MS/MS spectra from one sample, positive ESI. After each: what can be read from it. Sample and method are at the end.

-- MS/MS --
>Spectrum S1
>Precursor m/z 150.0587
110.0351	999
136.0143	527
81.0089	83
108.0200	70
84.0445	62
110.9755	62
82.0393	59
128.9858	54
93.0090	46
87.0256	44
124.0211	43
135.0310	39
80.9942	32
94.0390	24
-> Ion formula probably C5H12NO2S+. Some main peaks are unassigned, so the spectrum may be mixed. It comes off at 0.3 min.

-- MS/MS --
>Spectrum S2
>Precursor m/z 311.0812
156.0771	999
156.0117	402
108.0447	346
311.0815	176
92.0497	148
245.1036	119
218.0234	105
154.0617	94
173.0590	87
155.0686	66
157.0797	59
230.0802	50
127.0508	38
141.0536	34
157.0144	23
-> Likely Sulfadimethoxine, COc1cc(NS(=O)(=O)c2ccc(N)cc2)nc(OC)n1 (C12H14N4O4S, [M+H]+). Likely class: Benzene and substituted derivatives. (p = 0.79). It comes off at 3.9 min.
Structure candidates for C12H14N4O4S [M+H]+, most likely first: 79% Sulfadimethoxine, COc1cc(NS(=O)(=O)c2ccc(N)cc2)nc(OC)n1; 9% sulphamoprine, COc1cc(OC)nc(NS(=O)(=O)c2ccc(N)cc2)n1; 5% Sulfadoxine, COc1ncnc(NS(=O)(=O)c2ccc(N)cc2)c1OC; 7% not listed

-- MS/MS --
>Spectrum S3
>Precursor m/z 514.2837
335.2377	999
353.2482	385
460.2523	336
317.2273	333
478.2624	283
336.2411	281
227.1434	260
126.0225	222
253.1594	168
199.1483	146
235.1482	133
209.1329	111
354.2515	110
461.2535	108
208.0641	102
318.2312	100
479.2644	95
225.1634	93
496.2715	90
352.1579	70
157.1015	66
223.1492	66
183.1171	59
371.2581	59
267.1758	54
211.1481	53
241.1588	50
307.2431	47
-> Losses from the precursor: 2 H2O to 478.2624, 3 H2O to 460.2523. Likely 7-oxo-taurodeoxycholate, CC(CCC(=O)NCCS(=O)(=O)O)C1CCC2C3C(=O)CC4CC(O)CCC4(C)C3CC(O)C12C (C26H43NO7S, [M+H]+). Likely class: Steroids and steroid derivatives. (p = 0.70). It comes off at 4.1 min.
Structure candidates for C26H43NO7S [M+H]+, most likely first: 70% 7-oxo-taurodeoxycholate, CC(CCC(=O)NCCS(=O)(=O)O)C1CCC2C3C(=O)CC4CC(O)CCC4(C)C3CC(O)C12C; 30% not listed

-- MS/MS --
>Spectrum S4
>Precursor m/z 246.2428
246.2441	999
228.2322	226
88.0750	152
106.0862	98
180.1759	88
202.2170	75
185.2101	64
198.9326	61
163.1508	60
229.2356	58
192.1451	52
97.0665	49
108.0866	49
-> Losses from the precursor: H2O to 228.2322. Composition C14H32NO2+; not identified further. (p = 0.99). It comes off at 4.6 min.
Structure candidates for C14H28O2 [M+NH4]+, most likely first: 30% Myristic acid, CCCCCCCCCCCCCC(=O)O; 70% not listed

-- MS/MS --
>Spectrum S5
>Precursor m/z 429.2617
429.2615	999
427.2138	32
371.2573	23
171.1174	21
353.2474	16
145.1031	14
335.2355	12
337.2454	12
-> Composition C24H38NaO5+; not identified further. This scan alone may not settle the call. (p = 0.98). It comes off at 4.9 min.

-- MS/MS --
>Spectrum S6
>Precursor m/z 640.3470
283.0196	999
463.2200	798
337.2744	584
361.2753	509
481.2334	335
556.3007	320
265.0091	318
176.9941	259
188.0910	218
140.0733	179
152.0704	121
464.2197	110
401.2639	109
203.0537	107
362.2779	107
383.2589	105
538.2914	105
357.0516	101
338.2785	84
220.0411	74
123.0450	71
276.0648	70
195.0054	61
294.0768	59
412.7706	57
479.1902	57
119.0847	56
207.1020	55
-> Main product ions: 361.2753 C23H37O3+, 337.2744 C21H37O3+. Ion formula probably C29H55NO12P+. It comes off at 6.1 min.

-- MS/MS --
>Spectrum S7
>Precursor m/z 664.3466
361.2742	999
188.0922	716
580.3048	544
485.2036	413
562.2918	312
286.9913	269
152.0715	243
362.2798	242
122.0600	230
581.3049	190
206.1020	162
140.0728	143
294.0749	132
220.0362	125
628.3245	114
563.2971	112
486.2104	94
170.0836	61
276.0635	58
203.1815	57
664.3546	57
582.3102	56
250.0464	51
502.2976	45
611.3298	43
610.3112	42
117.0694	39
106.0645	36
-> Losses from the precursor: 2 H2O to 628.3245. Likely formula C31H54NO12P ([M+H]+, ion C31H55NO12P+). (p = 0.79). It comes off at 6.1 min.
Structure candidates for C31H54NO12P [M+H]+, most likely first: 13% CCCCCC=CCC=CCC=CCC=CCCCC(=O)OC(CO)COP(=O)(O)OCCNCC1(O)OCC(O)C(O)C1O (in silico); 6% CCCCCC=CCC=CCC=CCC=CCCCC(=O)OCC(O)COP(=O)(O)OCCNCC1(O)OCC(O)C(O)C1O (in silico); 81% not listed

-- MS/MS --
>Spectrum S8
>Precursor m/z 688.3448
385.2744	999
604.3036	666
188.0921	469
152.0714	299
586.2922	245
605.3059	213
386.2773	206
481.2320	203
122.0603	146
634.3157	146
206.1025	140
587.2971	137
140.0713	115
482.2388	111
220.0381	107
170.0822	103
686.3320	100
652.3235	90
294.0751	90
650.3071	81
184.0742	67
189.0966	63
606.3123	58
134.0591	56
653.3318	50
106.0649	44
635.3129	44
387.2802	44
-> Losses from the precursor: 3 H2O to 634.3157. Fragment formulas: 604.3036 C32H47NO8P+, 385.2744 C25H37O3+, 188.0921 C8H14NO4+, 152.0714 C8H10NO2+. Tentatively CCC=CCC=CCC=CCC=CCC=CCC=CCCC(=O)OC(CO)COP(=O)(O)OCCNCC1(O)OCC(O)C(O)C1O or a related isomer (C33H54NO12P, [M+H]+). (p = 0.51). It comes off at 6.1 min.
Structure candidates for C33H54NO12P [M+H]+, most likely first: 37% CCC=CCC=CCC=CCC=CCC=CCC=CCCC(=O)OC(CO)COP(=O)(O)OCCNCC1(O)OCC(O)C(O)C1O; 33% CCC=CCC=CCC=CCC=CCC=CCC=CCCC(=O)OCC(O)COP(=O)(O)OCCNCC1(O)OCC(O)C(O)C1O; 30% not listed

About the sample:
Source: Mus musculus
Acquired on: maXis
Preparation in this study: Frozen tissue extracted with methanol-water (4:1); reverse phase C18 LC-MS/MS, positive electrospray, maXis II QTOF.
Sample metadata: latitude and longitude as deposited: 32.88 N, 117.23 W; medium: protein restricted; sex: female; treatment: gavage of labeled Tyr-CA; extract: methanol-water (4:1); method: C18 reverse phase, ESI positive, maXis II; material: liver
Data set: Isotopically Labeled Bile Acid Gavage Experiment
Keywords: bile acids, stable isotope labeling
